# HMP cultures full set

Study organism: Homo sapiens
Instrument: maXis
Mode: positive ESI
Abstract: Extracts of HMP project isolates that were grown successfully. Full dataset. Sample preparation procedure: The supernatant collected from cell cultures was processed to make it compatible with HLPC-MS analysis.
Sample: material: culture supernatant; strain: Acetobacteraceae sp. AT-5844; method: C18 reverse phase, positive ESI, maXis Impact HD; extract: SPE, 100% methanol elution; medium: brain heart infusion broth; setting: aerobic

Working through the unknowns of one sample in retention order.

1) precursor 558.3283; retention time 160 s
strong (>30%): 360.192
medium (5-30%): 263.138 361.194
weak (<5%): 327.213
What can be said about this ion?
Likely CC(C)C(N)C(=O)NC(C(=O)N1CCCC1C(=O)N1CCCC1C(=O)NC(Cc1ccccc1)C(=O)O)C(C)C or a close isomer (C29H43N5O6, [M+H]+). Estimated probability 0.77.
Possible structures for C29H43N5O6 [M+H]+ (probability): CC(C)C(N)C(=O)NC(C(=O)N1CCCC1C(=O)N1CCCC1C(=O)NC(Cc1ccccc1)C(=O)O)C(C)C 77% | something else 23%
Peak assignments: 263.138 = C14H19N2O3+ | 360.192 = C19H26N3O4+

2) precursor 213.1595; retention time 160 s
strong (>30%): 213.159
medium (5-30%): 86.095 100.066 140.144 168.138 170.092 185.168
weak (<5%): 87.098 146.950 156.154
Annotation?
Ion formula probably C11H21N2O2+.

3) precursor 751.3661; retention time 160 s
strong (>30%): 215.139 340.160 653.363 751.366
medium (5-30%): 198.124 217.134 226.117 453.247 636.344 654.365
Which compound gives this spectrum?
Likely CC(C)C(NC(=O)C1CCCN1C(=O)C(N)Cc1ccc(O)cc1)C(=O)NC(CCC(=O)O)C(=O)N1CCCC1C(=O)NC(Cc1ccccc1)C(=O)O or a close isomer (C38H50N6O10, [M+H]+). Class: Carboxylic acids and derivatives. A better scan would help confirm this. Estimated probability 0.73.
Possible structures for C38H50N6O10 [M+H]+ (probability): CC(C)C(NC(=O)C1CCCN1C(=O)C(N)Cc1ccc(O)cc1)C(=O)NC(CCC(=O)O)C(=O)N1CCCC1C(=O)NC(Cc1ccccc1)C(=O)O 73% | something else 27%
Peak assignments: 198.124 = C9H16N3O2+ | 215.139 = C10H19N2O3+ | 217.134 = C13H17N2O+ | 653.363 = C34H49N6O7+ (loss of C4H2O3) | 751.366 = precursor

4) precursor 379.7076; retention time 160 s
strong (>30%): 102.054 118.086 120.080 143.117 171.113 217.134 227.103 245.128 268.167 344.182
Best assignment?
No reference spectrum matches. Formula: undetermined. Fragments with one fitting formula: 118.086 C5H12NO2+, 102.054 C4H8NO2+.

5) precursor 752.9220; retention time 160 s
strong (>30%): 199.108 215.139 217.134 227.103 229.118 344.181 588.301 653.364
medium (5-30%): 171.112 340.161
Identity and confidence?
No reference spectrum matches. Formula: undetermined.

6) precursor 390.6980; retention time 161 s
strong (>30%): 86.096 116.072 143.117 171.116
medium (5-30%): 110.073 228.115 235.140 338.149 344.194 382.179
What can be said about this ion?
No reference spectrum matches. Formula: undetermined. Fragments with one fitting formula: 171.116 C13H15+, 86.096 C5H12N+. Commonly read as 86.096 (leucine or isoleucine immonium), though other structures fit.

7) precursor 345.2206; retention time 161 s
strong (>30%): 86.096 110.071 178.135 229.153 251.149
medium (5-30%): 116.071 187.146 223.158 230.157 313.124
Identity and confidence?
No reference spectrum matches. Formula candidates: C17H33N2O3S+ (score 0.11, explains 55%). Fragments with one fitting formula: 116.071 C5H10NO2+, 86.096 C5H12N+. Commonly read as 86.096 (leucine or isoleucine immonium), though other structures fit.

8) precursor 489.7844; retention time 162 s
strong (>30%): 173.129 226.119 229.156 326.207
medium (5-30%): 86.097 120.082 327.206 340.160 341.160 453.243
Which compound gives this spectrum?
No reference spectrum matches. Formula: undetermined. Fragments with one fitting formula: 86.097 C5H12N+. Commonly read as 86.097 (leucine or isoleucine immonium), though other structures fit.
